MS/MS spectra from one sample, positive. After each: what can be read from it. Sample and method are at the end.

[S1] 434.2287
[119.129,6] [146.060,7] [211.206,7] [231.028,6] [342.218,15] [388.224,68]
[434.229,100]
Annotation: Mass differences fit CH2O2 to 388.224. Ranked ion formulas (unconfirmed): C22H32N3O6+ (89% of fragment height). Top candidate: [M+H]+ of C22H31N3O6. If C22H32N3O6+: assigned ions: 388.224 C21H30N3O4+, 342.218 C20H28N3O2+, 211.206 C14H27O+, 146.060 C9H8NO+. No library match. RT = 3.4 min

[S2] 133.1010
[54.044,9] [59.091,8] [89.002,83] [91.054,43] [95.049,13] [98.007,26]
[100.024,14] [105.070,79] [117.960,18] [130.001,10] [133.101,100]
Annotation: Ion formula C10H13+; adduct and structure open. RT = 7.1 min

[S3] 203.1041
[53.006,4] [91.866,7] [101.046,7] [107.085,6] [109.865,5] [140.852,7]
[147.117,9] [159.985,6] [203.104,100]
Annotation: Tentative composition C11H16NaO2+. This scan alone may not settle the call. RT = 4.3 min

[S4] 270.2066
[51.942,4] [84.081,100](C5H10N+ (C10H18O3 lost)) [116.129,6] [155.830,5] [253.195,8] [270.207,38](C15H28NO3+ (precursor))
Annotation: Tentative composition C15H28NO3+. RT = 2.7 min

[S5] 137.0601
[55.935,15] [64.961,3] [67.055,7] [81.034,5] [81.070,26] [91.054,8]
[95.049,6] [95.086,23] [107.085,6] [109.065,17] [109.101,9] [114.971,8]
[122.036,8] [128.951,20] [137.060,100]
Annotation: Ion formula C8H9O2+; adduct and structure open. RT = 4.0 min

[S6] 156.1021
[56.965,4] [67.055,5](C5H7+ (C3H7NO2 lost)) [69.070,30](C5H9+ (C3H5NO2 lost)) [72.938,7] [74.938,5] [93.070,7](C7H9+ (CH5NO2 lost))
[95.086,19](C7H11+ (CH3NO2 lost)) [97.065,19](C6H9O+ (C2H5NO lost)) [110.060,14](C6H8NO+ (C2H6O lost)) [110.071,30] [110.096,13](C7H12N+ (CH2O2 lost)) [111.080,6](C7H11O+ (CH3NO lost))
[112.017,6] [113.964,12] [114.966,8] [115.964,12] [121.023,7] [126.091,15](C7H12NO+ (CH2O lost))
[138.092,11](C8H12NO+ (H2O lost)) [139.075,9](C8H11O2+ (NH3 lost)) [142.077,6] [156.102,100](C8H14NO2+ (precursor))
Annotation: Likely formula C8H13NO2 ([M+H]+, ion C8H14NO2+). RT = 2.6 min

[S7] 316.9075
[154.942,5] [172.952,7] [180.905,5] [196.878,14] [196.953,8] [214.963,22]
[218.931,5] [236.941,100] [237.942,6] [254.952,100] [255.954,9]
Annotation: Reads as inorganic or metal-containing ion. RT = 0.3 min

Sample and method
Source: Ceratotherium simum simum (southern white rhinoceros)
Acquired on: Q Exactive
Study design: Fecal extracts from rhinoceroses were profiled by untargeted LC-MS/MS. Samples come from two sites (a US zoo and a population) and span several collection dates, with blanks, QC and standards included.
This injection: material: feces; setting: zoo; health: healthy; sex: female; latitude and longitude as deposited: 32.88 N, 117.23 W; extract: methanol-water (1:1); method: C18 reverse phase, positive ESI, Q Exactive
Study: SD Zoo - Rhino fecal samples 2019
Tags: Rhino, fecal
